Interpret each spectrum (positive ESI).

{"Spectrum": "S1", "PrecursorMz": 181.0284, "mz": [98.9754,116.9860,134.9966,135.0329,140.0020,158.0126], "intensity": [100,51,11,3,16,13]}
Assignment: Probably not a sample metabolite as such: calcium adduct ion, CaC6H9N2O2+.

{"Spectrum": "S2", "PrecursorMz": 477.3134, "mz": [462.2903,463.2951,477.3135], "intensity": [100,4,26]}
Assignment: Tentative formulas, best first: C28H46O4P+ (51% of fragment height). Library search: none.

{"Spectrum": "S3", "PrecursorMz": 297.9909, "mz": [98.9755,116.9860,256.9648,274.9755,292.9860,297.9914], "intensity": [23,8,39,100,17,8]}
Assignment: Reads as inorganic or metal-containing ion.

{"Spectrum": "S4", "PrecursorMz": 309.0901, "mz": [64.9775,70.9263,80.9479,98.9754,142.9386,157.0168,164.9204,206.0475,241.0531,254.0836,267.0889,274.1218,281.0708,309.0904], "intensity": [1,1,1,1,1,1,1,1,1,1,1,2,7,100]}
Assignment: [M+H]+ of C17H13ClN4; best candidate, uncertain: alprazolam, Cc1nnc2n1-c1ccc(Cl)cc1C(c1ccccc1)=NC2. Class: Benzodiazepines.
Chance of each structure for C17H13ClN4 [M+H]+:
- alprazolam, Cc1nnc2n1-c1ccc(Cl)cc1C(c1ccccc1)=NC2 (0.64)
- not listed (0.36)

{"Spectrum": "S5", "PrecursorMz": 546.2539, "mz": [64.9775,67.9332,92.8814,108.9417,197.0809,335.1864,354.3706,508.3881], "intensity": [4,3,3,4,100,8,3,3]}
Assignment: Best ion formula, uncertain: C25H40NO12+.

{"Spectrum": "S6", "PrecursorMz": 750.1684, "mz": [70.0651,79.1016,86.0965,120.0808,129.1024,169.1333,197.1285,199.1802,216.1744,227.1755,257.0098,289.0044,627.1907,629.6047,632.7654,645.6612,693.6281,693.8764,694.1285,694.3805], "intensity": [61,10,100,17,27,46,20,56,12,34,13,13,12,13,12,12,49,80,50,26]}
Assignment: Fragments with one fitting formula: 169.1333 C9H17N2O+, 129.1024 C6H13N2O+, 120.0808 C8H10N+, 86.0965 C5H12N+, 70.0651 C4H8N+. Often a marker: 120.0808 (phenylalanine immonium), 86.0965 (leucine or isoleucine immonium), 70.0651 (proline immonium); isomers are possible. No confident formula. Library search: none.

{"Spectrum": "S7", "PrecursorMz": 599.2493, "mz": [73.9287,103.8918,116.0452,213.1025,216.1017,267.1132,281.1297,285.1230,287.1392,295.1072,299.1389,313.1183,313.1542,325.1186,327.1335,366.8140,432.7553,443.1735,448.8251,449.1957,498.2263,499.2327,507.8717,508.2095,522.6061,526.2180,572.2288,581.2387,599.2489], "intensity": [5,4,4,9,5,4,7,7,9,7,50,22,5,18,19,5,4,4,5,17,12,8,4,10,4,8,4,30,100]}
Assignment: Mass differences fit H2O to 581.2387. Likely formula C33H34N4O7 ([M+H]+, ion C33H35N4O7+). Class: Tetrapyrroles and derivatives.

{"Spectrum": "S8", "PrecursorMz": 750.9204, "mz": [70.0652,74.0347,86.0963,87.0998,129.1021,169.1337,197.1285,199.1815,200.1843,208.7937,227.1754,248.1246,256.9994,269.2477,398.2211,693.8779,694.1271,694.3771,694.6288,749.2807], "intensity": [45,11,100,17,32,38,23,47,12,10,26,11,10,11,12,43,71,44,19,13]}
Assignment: Fragments with one fitting formula: 169.1337 C9H17N2O+, 129.1021 C6H13N2O+, 86.0963 C5H12N+, 70.0652 C4H8N+. Often a marker: 86.0963 (leucine or isoleucine immonium), 70.0652 (proline immonium); isomers are possible. No confident formula. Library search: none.

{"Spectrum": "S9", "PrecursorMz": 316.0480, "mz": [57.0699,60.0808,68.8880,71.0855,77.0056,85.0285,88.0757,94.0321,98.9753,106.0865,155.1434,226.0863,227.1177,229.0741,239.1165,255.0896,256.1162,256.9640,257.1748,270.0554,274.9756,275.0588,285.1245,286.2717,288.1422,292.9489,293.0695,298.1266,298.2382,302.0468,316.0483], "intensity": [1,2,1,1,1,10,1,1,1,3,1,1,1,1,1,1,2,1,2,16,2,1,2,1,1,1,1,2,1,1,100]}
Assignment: Best ion formula, uncertain: C15H11ClN3O3+.

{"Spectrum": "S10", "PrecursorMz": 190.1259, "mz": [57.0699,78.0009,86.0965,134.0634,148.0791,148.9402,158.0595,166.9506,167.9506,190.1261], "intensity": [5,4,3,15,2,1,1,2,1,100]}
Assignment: Mass differences fit C3H6 to 148.0791, C4H8 to 134.0634. Likely formula C9H19NOS ([M+H]+, ion C9H20NOS+).

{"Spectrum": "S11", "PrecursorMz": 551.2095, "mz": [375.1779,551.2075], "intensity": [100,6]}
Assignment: Mass differences fit C6H8O6 to 375.1779. Best ion formula, uncertain: C25H36NaO12+. Another ion of the same compound would help confirm this.

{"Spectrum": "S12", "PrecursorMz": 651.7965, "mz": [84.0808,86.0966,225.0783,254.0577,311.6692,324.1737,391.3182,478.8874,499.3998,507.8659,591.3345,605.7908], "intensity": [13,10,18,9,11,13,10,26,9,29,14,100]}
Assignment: Mass differences fit CH2O2 to 605.7908. The ion is C24H14Br3ClNO2S+.

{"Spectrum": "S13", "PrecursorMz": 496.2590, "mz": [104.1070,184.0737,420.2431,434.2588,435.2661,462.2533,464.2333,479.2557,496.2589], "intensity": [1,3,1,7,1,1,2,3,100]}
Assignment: Mass differences fit CH4O to 464.2333. Fragments with one fitting formula: 104.1070 C5H14NO+. No confident formula. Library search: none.

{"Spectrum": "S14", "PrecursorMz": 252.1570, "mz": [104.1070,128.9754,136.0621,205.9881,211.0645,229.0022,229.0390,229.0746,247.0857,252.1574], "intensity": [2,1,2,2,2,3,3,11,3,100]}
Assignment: Best ion formula, uncertain: C12H23NNaO3+.

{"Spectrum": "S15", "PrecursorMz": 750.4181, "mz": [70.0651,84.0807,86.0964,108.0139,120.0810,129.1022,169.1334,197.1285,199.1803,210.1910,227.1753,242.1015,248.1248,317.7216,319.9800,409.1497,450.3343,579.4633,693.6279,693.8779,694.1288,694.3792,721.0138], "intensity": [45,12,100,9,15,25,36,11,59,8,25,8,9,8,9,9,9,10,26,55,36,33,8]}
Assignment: Best ion formula, uncertain: C39H56N7O8+.

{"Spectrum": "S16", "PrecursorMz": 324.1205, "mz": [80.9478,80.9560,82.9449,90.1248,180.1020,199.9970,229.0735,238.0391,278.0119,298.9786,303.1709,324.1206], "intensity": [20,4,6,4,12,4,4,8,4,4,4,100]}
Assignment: The ion is C17H19NNaO4+. Another ion of the same compound would help confirm this.
